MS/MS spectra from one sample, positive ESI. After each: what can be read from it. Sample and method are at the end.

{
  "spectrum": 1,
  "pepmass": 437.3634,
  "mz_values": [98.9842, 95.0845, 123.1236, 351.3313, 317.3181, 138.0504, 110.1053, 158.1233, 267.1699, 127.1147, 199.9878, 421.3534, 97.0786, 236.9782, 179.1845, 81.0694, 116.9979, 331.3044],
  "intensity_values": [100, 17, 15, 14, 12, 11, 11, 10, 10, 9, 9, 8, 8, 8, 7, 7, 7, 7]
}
Small ions: 95.0845 C7H11+, 81.0694 C6H9+. Elutes at 7.8 min.

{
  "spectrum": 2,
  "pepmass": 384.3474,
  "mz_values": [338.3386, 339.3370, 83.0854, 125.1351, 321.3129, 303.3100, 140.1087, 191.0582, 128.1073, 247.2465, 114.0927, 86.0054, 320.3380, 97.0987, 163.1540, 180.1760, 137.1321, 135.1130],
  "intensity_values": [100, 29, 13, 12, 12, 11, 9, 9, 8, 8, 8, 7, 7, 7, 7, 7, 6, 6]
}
C23H46NO3+; most likely C23H45NO3 as [M+H]+. No structure assigned. Elutes at 7.7 min.
Peaks: 338.3386 = C22H44NO+ (CH2O2 lost); 321.3129 = C22H41O+ (CH5NO2 lost); 137.1321 = C10H17+; 128.1073 = C7H14NO+; 83.0854 = C6H11+

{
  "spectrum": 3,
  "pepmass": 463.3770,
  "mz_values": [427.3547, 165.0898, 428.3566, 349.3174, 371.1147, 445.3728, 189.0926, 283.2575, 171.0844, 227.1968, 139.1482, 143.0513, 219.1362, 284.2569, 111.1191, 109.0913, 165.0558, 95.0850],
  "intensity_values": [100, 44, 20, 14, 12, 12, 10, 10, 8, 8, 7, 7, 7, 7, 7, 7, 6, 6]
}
Tentative composition C29H51O4+. Elutes at 7.5 min.
Peaks: 427.3547 = C29H47O2+ (2 H2O lost); 219.1362 = C14H19O2+; 165.0898 = C10H13O2+; 139.1482 = C10H19+; 95.0850 = C7H11+

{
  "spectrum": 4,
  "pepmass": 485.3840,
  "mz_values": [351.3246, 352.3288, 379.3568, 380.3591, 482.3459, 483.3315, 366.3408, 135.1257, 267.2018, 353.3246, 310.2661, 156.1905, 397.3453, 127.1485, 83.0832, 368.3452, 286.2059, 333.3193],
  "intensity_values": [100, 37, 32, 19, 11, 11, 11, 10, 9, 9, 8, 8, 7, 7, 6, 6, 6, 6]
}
Tentative composition C28H53O6+. A better scan would help confirm this. Elutes at 7.8 min.
Peaks: 379.3568 = C25H47O2+; 351.3246 = C23H43O2+; 127.1485 = C9H19+
Ranked candidates for C28H52O6 [M+H]+: CC(C)(C)C1CCC2OCCOCCOC3CC(C(C)(C)C)CCC3OCCOCCOC2C1, p=0.19; CC(C)(C)C1CCC2OCCOCCOC3CCC(C(C)(C)C)CC3OCCOCCOC2C1, p=0.03; something else, p=0.78

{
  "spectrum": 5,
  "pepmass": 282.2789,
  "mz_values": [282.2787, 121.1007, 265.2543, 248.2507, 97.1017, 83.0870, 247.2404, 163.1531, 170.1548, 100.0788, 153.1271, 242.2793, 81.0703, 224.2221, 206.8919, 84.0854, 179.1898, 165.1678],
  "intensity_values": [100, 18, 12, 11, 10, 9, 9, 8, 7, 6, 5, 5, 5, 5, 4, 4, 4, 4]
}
The ion is C18H36NO+. Elutes at 7.2 min.

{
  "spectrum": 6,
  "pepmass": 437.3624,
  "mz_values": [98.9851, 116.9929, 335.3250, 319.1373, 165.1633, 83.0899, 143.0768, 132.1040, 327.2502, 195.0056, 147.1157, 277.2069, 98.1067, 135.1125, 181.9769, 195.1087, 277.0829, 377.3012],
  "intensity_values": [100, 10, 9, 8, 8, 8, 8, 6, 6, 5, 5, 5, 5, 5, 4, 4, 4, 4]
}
Small ions: 165.1633 C12H21+, 147.1157 C11H15+. Elutes at 7.8 min.

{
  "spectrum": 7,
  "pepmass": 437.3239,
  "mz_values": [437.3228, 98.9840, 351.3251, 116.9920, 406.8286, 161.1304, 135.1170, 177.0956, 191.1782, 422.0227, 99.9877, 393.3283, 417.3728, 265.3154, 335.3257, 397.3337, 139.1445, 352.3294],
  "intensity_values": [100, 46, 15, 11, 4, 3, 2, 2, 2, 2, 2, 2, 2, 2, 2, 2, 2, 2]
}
Tentative composition C24H46NaO5+. Another ion of the same compound would help confirm this. Elutes at 7.7 min.
Peaks: 437.3228 = C24H46NaO5+ precursor; 351.3251 = C23H43O2+ (CH3NaO3 lost); 191.1782 = C14H23+; 135.1170 = C10H15+

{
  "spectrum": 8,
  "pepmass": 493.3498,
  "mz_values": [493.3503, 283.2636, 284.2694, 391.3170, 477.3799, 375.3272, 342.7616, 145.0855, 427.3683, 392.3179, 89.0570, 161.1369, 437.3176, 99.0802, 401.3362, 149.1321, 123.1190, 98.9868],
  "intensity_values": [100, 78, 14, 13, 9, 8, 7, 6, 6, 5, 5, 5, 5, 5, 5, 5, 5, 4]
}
Tentative composition C27H50NaO6+. Another ion of the same compound would help confirm this. Elutes at 7.5 min.
Peaks: 493.3503 = C27H50NaO6+ precursor; 401.3362 = C25H46NaO2+ (C2H4O4 lost); 283.2636 = C18H35O2+; 149.1321 = C11H17+; 145.0855 = C7H13O3+; 99.0802 = C6H11O+

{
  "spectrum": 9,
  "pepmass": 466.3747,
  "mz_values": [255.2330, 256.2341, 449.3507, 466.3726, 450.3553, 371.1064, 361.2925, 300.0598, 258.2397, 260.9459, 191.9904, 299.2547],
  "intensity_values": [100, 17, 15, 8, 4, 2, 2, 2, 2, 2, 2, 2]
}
Tentative composition C24H52NO7+. A better scan would help confirm this. Elutes at 7.0 min.

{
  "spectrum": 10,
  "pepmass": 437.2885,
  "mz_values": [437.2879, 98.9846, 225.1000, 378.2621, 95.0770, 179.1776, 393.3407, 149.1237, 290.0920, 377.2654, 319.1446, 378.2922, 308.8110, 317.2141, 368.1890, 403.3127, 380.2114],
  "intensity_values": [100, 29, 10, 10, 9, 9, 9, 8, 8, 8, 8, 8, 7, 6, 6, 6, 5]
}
Tentative composition C23H42NaO6+. A better scan would help confirm this. Elutes at 7.3 min.

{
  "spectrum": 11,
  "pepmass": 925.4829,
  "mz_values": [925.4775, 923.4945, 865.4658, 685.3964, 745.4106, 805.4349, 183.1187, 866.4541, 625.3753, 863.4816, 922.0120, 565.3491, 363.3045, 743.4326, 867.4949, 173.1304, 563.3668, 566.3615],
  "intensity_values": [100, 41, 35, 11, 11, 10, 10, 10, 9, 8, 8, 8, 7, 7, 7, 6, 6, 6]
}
Tentative composition C45H74NaO18+. A better scan would help confirm this. Elutes at 7.0 min.

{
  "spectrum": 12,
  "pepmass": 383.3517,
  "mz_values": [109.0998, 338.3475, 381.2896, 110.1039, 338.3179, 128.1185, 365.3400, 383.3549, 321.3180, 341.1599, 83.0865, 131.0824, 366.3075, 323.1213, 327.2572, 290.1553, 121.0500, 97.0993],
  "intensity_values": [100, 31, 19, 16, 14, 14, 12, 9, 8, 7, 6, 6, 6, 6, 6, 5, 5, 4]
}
Tentative composition C24H47O3+. Elutes at 7.8 min.

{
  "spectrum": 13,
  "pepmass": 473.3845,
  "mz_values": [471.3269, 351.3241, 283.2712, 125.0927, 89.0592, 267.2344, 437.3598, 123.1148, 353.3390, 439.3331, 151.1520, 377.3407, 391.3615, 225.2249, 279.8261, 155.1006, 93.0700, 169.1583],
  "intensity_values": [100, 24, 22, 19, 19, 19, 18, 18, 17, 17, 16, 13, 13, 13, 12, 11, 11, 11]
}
Small ions: 93.0700 C7H9+, 89.0592 C4H9O2+. Possible markers: 89.0592 (polyethylene glycol unit). Elutes at 7.3 min.

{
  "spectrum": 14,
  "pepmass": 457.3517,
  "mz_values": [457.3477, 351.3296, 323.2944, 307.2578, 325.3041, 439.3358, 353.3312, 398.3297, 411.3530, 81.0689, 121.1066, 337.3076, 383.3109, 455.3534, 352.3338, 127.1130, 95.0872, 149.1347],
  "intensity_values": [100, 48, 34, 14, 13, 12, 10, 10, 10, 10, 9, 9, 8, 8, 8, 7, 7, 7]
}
Tentative composition C26H49O6+. Elutes at 7.3 min.

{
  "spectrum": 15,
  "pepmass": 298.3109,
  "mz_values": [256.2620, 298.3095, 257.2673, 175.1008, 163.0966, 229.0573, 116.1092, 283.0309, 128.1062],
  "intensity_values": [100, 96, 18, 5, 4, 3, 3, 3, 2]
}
[M+H]+ of C19H39NO; a weak lead is N-ethylheptadecanamide, CCCCCCCCCCCCCCCCC(=O)NCC or something close to it. Class: Fatty Acyls. A better scan would help confirm this. Elutes at 7.9 min.
Peaks: 298.3095 = C19H40NO+ precursor; 256.2620 = C16H34NO+ (C3H6 lost)

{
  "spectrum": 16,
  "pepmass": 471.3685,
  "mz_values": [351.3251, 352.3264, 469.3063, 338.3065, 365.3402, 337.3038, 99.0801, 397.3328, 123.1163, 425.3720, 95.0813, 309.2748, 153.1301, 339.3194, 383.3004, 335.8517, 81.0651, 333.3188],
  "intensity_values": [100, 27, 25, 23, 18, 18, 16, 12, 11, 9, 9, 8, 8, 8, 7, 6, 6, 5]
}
Tentative composition C27H51O6+. Elutes at 7.5 min.
Peaks: 365.3402 = C24H45O2+; 351.3251 = C23H43O2+; 123.1163 = C9H15+; 99.0801 = C6H11O+

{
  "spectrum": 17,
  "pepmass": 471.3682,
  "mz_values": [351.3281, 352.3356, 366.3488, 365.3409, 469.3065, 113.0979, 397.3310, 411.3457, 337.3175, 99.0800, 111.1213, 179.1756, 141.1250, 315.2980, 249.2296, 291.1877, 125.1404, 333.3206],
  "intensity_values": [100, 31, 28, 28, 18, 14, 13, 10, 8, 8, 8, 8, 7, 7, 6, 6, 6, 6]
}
Tentative composition C27H51O6+. Elutes at 7.6 min.

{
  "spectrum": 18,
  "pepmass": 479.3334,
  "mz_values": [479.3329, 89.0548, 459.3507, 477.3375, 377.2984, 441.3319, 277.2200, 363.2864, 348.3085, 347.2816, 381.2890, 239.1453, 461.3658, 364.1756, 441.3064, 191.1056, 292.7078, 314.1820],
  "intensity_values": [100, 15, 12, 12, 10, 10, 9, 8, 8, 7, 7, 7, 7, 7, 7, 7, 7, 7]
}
Tentative composition C28H47O6+. A better scan would help confirm this. Elutes at 7.3 min.

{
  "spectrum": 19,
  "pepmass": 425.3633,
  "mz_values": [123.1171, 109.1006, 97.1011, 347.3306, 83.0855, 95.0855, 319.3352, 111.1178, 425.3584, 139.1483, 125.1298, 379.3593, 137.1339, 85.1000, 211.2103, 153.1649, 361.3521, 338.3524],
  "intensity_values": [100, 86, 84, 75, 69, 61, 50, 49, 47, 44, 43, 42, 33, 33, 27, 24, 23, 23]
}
C26H49O4+; most likely C26H48O4 as [M+H]+. No structure assigned. Elutes at 7.9 min.
Peaks: 425.3584 = C26H49O4+ precursor; 347.3306 = C24H43O+ (C2H6O3 lost); 319.3352 = C23H43+; 139.1483 = C10H19+; 123.1171 = C9H15+; 109.1006 = C8H13+; 97.1011 = C7H13+; 95.0855 = C7H11+; 85.1000 = C6H13+; 83.0855 = C6H11+

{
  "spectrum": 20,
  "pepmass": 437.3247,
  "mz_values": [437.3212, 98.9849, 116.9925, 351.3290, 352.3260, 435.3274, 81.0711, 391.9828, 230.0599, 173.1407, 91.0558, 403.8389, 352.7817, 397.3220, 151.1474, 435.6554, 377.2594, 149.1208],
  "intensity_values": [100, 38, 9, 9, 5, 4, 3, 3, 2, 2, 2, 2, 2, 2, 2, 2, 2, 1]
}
Tentative composition C24H46NaO5+. Another ion of the same compound would help confirm this. Elutes at 7.7 min.
Peaks: 437.3212 = C24H46NaO5+ precursor; 151.1474 = C11H19+

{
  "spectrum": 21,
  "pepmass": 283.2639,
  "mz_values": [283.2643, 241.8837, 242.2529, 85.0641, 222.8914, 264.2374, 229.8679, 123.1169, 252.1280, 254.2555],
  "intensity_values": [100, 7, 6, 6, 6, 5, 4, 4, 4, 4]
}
The ion is C18H35O2+. A better scan would help confirm this. Elutes at 7.5 min.

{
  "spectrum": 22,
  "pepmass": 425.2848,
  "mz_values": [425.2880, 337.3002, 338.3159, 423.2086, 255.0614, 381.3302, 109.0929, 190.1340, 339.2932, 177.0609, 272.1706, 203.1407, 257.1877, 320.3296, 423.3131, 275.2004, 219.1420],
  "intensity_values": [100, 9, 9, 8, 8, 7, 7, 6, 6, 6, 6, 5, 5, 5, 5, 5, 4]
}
Tentative composition C22H42NaO6+. A better scan would help confirm this. Elutes at 7.5 min.

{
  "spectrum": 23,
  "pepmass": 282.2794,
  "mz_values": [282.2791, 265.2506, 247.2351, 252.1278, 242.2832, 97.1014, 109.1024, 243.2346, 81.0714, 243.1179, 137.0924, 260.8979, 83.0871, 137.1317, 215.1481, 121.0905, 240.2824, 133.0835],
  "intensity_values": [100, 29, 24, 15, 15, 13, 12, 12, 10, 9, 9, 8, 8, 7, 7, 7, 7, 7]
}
C18H36NO+; most likely C18H35NO as [M+H]+. No structure assigned. Elutes at 7.2 min.

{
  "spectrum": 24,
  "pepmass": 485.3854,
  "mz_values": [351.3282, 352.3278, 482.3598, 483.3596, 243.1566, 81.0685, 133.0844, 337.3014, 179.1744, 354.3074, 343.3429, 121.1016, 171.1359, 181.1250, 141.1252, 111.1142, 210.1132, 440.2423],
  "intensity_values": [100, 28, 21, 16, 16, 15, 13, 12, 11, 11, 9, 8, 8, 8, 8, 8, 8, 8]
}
Tentative composition C28H53O6+. A better scan would help confirm this. Elutes at 7.7 min.

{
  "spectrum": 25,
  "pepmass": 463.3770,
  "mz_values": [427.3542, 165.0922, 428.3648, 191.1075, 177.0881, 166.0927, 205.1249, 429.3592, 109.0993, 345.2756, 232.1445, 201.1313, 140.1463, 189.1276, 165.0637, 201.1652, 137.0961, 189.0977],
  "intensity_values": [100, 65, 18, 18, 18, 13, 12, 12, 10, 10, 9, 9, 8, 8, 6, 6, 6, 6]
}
The ion is C29H51O4+. A better scan would help confirm this. Elutes at 7.5 min.

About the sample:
Organism: Homo sapiens
MS platform: maXis
Study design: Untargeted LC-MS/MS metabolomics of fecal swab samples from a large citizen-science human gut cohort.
Material: feces
Clinical group: unhealthy (not otherwise specified)
Extract: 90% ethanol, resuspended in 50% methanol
Project: AmericanGut3K dataset
